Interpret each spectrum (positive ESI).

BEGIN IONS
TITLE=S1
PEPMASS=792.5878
86.0959 5 C5H12N+
97.1027 3
109.1026 2
111.1180 2
125.0013 6
130.0984 3
139.1488 2
146.9827 10
184.0740 100 C5H15NO4P+
185.0772 6
279.2647 1
478.3213 1
577.5123 2
587.5378 4
588.5429 1
589.5301 2
590.5065 2
599.4761 1
607.5032 1
609.5205 1
610.5275 2
611.5018 2
649.5154 2
731.5119 1
732.5008 2
733.5150 7 C43H74O7P+
734.5222 3
760.5842 2
766.5803 1
768.6010 1
782.5668 7
783.5668 3
788.5992 1
789.6382 3
790.5800 15
792.5894 26 precursor
END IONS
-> Ion C46H83NO7P+, likely [M+H]+ of C46H82NO7P; structure open. A better scan would help confirm this. RT = 14.5 min

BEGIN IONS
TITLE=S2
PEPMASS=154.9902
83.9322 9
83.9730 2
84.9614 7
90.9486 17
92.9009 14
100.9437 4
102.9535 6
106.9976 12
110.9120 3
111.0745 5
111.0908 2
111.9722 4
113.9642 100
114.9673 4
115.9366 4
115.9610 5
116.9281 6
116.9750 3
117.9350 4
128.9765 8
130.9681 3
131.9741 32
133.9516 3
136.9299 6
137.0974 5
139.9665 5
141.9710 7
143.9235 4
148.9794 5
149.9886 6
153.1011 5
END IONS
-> Reads as inorganic or metal-containing ion. RT = 15.0 min

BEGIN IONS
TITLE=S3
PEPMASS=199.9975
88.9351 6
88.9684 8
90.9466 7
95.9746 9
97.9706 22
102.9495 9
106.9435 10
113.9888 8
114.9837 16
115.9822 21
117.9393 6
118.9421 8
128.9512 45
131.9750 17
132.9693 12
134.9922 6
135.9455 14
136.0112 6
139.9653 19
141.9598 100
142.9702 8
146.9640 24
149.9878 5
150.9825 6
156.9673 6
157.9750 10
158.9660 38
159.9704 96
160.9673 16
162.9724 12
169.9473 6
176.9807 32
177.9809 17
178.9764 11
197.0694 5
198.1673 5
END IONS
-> Reads as inorganic or metal-containing ion. RT = 15.0 min

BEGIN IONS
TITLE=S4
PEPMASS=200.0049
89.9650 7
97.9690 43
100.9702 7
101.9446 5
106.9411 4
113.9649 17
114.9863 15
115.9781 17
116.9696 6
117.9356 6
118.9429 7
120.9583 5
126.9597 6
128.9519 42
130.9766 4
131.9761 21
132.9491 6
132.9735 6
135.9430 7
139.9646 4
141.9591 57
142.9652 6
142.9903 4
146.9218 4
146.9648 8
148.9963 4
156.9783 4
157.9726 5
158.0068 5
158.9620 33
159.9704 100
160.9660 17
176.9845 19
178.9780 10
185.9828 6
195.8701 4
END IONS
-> Reads as inorganic or metal-containing ion. RT = 15.0 min

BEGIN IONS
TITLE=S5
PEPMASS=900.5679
86.0974 9
99.1167 8 C7H15+
146.9836 63 C4H4O4P+
184.0757 20 C12H10NO+
237.9797 9
309.1781 8
347.2723 9
551.2333 8
599.5012 23
600.4987 15
601.5072 12
627.5483 8
649.5110 26
650.5242 25
654.5347 8
684.5963 7
721.4760 8 C39H71NaO8P+
723.4979 22
724.5012 11
725.4956 9
729.0582 10
734.5717 9
752.4567 7
766.5774 8
773.5140 7
774.5012 16 C42H74NNaO8P+
782.5712 100
783.5740 57
784.5907 8
832.5865 46
833.5684 17
834.6120 15
840.5416 10
896.4955 7
898.4567 8
900.5709 22 precursor
END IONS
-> Tentative composition C49H84NNaO10P+. Another ion of the same compound would help confirm this. RT = 14.3 min

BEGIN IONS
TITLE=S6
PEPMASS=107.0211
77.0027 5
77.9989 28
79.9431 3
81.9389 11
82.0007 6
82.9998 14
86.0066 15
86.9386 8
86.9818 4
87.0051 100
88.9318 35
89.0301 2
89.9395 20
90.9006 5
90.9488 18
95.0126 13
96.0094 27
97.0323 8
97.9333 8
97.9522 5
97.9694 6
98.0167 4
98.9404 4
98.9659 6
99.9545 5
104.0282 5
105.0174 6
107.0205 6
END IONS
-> No confident match or formula. RT = 15.0 min

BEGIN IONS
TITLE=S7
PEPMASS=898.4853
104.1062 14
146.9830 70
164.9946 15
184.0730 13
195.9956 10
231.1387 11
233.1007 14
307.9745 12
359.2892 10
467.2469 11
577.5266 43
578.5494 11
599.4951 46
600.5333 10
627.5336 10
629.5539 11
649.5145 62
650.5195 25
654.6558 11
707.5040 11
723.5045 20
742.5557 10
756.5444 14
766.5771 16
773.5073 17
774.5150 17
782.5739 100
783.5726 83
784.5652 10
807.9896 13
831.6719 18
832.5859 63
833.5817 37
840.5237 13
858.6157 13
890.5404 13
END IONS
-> Small ions: 104.1062 C5H14NO+. RT = 14.3 min

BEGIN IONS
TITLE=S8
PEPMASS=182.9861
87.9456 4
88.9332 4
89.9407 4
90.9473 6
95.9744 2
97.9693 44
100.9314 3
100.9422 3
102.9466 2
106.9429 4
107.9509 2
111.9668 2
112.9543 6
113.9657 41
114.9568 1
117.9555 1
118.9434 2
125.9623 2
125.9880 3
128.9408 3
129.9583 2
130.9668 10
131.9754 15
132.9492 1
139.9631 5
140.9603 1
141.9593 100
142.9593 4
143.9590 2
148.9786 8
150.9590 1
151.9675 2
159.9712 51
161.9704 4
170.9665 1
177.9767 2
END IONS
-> Reads as inorganic or metal-containing ion. RT = 15.0 min

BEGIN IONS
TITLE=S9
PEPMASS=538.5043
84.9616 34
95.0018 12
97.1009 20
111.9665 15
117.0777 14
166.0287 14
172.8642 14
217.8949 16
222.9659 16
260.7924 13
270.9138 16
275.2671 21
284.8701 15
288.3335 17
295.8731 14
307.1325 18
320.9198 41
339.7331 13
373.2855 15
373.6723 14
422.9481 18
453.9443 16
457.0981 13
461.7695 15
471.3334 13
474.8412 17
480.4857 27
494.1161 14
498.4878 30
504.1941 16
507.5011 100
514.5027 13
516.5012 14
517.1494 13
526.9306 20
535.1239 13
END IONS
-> Reads as inorganic or metal-containing ion. RT = 15.0 min

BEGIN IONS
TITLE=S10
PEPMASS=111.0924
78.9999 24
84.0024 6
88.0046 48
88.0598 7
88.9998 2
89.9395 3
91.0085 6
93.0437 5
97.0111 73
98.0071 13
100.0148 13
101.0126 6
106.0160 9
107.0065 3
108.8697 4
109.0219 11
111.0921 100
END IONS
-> Tentative composition C6H11N2+. The call may need more than this one scan. RT = 14.6 min

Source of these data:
MS platform: maXis 4G
This injection: run type: blank
Project: Nobel twin study blood plasma
Tags: blood, serum, twins, NAFLD, Cirrhosis
